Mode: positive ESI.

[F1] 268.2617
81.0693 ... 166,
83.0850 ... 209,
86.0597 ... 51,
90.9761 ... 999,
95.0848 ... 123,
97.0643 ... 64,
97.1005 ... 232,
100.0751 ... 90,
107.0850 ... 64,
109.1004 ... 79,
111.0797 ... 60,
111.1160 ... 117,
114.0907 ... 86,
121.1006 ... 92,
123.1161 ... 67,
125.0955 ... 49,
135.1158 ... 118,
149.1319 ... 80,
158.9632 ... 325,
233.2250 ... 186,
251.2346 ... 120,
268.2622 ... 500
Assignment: Tentative composition C17H34NO+. RT = 652 s

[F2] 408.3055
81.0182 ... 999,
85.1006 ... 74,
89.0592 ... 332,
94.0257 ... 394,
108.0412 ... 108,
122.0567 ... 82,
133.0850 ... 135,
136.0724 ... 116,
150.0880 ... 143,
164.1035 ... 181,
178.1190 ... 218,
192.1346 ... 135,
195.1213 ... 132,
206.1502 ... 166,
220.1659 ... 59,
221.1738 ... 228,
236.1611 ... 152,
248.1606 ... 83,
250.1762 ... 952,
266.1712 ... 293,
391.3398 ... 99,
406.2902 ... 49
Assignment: Unknown. RT = 670 s

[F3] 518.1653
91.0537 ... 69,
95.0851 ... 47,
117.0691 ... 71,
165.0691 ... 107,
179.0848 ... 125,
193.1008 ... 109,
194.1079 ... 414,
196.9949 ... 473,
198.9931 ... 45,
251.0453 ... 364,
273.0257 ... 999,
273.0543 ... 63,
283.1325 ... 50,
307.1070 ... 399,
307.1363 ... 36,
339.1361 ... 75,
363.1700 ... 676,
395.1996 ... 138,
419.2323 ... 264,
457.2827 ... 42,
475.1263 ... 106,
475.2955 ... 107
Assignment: Not annotated. RT = 654 s

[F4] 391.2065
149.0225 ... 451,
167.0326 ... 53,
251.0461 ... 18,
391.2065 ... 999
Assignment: Tentative composition C20H32NaO6+. Confidence 0.67. RT = 663 s.
Fragment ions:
  391.2065 = precursor
  167.0326 = C8H7O4+
  149.0225 = C8H5O3+

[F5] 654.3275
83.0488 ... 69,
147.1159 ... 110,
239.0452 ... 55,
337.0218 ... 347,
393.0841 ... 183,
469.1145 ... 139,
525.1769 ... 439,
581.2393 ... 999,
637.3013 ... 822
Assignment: Tentatively CC(C)(C)c1ccc(OP2(=O)OCC3(CO2)COP(=O)(Oc2ccc(C(C)(C)C)cc2C(C)(C)C)OC3)c(C(C)(C)C)c1 (C33H50O8P2, [M+NH4]+). Likely class: Organic phosphoric acids and derivatives. Confidence 0.66. RT = 660 s.
Fragment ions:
  637.3013 = C33H51O8P2+ loss of NH3
  581.2393 = C29H43O8P2+ loss of C4H11N
  525.1769 = C25H35O8P2+
  469.1145 = C21H27O8P2+
  393.0841 = C15H23O8P2+
  337.0218 = C11H15O8P2+
  239.0452 = C11H12O4P+
  147.1159 = C11H15+
  83.0488 = C5H7O+
Possible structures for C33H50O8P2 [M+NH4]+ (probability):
  0.66 CC(C)(C)c1ccc(OP2(=O)OCC3(CO2)COP(=O)(Oc2ccc(C(C)(C)C)cc2C(C)(C)C)OC3)c(C(C)(C)C)c1
  0.34 none of these

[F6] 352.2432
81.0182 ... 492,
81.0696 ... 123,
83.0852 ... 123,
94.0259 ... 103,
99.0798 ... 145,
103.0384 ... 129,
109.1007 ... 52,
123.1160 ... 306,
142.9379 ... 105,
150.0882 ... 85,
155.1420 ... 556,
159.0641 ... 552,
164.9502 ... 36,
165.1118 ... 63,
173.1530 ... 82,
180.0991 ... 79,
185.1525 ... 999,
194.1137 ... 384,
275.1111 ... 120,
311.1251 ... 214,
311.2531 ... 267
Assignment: No annotation. RT = 639 s

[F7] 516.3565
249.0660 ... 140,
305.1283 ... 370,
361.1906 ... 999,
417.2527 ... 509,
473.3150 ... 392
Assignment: Ranked ion formulas (unconfirmed): C31H51NO3P+, score 0.28. RT = 703 s

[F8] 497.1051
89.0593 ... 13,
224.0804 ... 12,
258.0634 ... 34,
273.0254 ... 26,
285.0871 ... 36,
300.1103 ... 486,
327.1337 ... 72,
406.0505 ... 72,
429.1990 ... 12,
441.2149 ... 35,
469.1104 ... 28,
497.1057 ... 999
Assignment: No confident match or formula. RT = 653 s

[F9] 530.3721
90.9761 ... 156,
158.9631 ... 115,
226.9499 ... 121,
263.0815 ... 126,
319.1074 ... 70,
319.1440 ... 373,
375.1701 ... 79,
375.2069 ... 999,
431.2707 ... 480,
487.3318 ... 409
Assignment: Ranked ion formulas (unconfirmed): C32H53NO3P+, score 0.15. RT = 716 s

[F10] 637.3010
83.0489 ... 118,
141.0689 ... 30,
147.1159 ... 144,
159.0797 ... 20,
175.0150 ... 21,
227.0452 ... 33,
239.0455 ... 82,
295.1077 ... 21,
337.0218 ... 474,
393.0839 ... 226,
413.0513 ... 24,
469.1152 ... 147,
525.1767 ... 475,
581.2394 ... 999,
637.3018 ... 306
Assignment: Tentatively CC(C)(C)c1ccc(OP2(=O)OCC3(CO2)COP(=O)(Oc2ccc(C(C)(C)C)cc2C(C)(C)C)OC3)c(C(C)(C)C)c1 (C33H50O8P2, [M+H]+). Likely class: Organic phosphoric acids and derivatives. Confidence 0.64. RT = 660 s.
Fragment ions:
  637.3018 = precursor
  581.2394 = C29H43O8P2+ loss of C4H8
  525.1767 = C25H35O8P2+
  469.1152 = C21H27O8P2+
  393.0839 = C15H23O8P2+
  337.0218 = C11H15O8P2+
  239.0455 = C11H12O4P+
  147.1159 = C11H15+
  83.0489 = C5H7O+
Possible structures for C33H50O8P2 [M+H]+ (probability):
  0.64 CC(C)(C)c1ccc(OP2(=O)OCC3(CO2)COP(=O)(Oc2ccc(C(C)(C)C)cc2C(C)(C)C)OC3)c(C(C)(C)C)c1
  0.36 none of these

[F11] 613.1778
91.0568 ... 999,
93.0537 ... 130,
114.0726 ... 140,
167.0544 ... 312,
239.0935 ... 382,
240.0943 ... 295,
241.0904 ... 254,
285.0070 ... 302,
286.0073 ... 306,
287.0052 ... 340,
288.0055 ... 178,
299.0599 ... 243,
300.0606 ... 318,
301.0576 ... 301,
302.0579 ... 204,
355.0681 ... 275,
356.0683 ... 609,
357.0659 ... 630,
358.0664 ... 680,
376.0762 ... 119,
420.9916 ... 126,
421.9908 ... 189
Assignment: Unassigned. RT = 688 s

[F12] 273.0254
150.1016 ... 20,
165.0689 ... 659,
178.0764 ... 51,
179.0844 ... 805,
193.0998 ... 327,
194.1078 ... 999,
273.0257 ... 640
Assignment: Tentative composition C15H14Br+. Confidence 0.90. RT = 653 s.
Fragment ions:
  273.0257 = precursor
  194.1078 = C15H14+•
  193.0998 = C15H13+ loss of HBr
  179.0844 = C14H11+ loss of CH3Br
  165.0689 = C13H9+

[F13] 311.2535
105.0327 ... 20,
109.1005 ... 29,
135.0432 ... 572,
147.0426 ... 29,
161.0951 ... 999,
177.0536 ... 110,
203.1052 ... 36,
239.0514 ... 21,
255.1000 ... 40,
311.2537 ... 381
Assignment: Ranked ion formulas (unconfirmed): C17H36NaO3+, score 0.14. RT = 657 s

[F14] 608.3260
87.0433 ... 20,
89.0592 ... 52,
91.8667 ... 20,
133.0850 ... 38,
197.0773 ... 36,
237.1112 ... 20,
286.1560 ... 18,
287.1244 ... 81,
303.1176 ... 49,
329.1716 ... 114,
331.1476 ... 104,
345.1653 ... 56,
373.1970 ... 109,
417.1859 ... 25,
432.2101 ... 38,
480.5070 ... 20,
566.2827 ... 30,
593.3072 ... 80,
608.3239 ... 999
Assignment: Unassigned. RT = 666 s

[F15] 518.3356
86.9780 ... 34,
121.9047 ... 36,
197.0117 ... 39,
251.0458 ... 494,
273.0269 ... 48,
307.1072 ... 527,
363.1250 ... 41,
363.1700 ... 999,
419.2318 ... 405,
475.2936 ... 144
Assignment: Tentative composition C30H49NO4P+. Confidence 0.70. RT = 665 s.
Fragment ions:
  475.2936 = C28H44O4P+ loss of C2H5N
  419.2318 = C24H36O4P+ loss of C6H13N
  363.1700 = C20H28O4P+
  307.1072 = C16H20O4P+
  251.0458 = C12H12O4P+

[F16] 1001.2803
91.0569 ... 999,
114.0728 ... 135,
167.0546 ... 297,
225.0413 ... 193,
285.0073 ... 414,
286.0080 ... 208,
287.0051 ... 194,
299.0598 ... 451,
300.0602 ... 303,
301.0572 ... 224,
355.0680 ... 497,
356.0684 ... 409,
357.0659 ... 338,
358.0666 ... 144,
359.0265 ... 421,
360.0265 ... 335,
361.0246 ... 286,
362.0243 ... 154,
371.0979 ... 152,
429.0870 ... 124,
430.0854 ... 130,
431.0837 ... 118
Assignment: No confident match or formula. RT = 705 s

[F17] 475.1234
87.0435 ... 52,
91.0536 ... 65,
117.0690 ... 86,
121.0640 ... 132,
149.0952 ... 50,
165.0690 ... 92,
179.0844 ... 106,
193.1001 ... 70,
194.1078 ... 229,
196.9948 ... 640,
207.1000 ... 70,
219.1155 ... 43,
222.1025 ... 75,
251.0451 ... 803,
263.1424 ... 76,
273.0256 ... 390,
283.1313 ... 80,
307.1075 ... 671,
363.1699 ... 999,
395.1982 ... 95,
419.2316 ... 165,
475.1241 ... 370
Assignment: Not annotated. RT = 654 s

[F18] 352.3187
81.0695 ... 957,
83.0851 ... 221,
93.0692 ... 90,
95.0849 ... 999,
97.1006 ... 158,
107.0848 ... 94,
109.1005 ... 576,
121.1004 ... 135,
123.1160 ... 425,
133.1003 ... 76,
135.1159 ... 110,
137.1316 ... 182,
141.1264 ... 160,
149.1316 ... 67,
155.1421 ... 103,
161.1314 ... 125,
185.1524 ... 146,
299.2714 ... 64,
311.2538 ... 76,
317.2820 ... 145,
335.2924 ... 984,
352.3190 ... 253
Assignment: A weak lead: FA 22:3, C22H38O2, [M+NH4]+. Confidence 0.55. RT = 650 s.
Fragment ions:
  352.3190 = precursor
  335.2924 = C22H39O2+ loss of NH3
  317.2820 = C22H37O+ loss of H2O + NH3
  299.2714 = C22H35+ loss of 2 H2O + NH3
  185.1524 = C11H21O2+
  161.1314 = C12H17+
  155.1421 = C10H19O+
  149.1316 = C11H17+
  141.1264 = C9H17O+
  137.1316 = C10H17+
  135.1159 = C10H15+
  133.1003 = C10H13+
  123.1160 = C9H15+
  121.1004 = C9H13+
  109.1005 = C8H13+
  107.0848 = C8H11+
  97.1006 = C7H13+
  95.0849 = C7H11+
  93.0692 = C7H9+
  83.0851 = C6H11+
  81.0695 = C6H9+

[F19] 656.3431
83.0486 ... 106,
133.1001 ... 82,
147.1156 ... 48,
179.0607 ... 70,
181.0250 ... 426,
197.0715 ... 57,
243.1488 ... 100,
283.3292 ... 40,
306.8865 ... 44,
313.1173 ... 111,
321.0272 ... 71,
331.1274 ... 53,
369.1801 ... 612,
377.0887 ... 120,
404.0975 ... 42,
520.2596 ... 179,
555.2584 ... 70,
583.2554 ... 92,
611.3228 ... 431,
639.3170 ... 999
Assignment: Neutral losses: NH3 to 639.3170, CH3NO to 611.3228. RT = 648 s

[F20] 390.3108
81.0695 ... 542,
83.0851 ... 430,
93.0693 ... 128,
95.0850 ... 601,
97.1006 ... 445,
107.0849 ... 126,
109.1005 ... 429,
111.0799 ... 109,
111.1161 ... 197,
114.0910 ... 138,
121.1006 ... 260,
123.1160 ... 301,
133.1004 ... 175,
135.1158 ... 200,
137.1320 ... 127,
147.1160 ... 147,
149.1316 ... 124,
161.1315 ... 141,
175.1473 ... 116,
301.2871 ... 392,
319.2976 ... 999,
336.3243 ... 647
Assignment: Not annotated. RT = 658 s

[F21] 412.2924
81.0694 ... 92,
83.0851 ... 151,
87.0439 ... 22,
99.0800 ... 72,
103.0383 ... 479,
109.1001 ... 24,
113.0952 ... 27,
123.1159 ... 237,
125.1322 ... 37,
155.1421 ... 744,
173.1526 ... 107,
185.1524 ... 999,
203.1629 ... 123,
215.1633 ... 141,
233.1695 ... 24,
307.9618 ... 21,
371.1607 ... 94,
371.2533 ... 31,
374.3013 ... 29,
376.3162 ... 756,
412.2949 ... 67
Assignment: Neutral losses: HCl to 376.3162. RT = 658 s

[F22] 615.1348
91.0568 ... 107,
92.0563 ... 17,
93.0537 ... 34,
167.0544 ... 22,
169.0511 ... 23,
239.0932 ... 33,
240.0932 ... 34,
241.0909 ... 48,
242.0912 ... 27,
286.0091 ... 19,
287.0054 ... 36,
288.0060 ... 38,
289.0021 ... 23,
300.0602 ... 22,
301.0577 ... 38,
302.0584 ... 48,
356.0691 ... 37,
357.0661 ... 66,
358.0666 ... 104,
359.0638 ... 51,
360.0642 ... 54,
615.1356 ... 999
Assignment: No confident match or formula. RT = 691 s

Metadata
Acquired on: Q Exactive
This injection: run type: blank
Data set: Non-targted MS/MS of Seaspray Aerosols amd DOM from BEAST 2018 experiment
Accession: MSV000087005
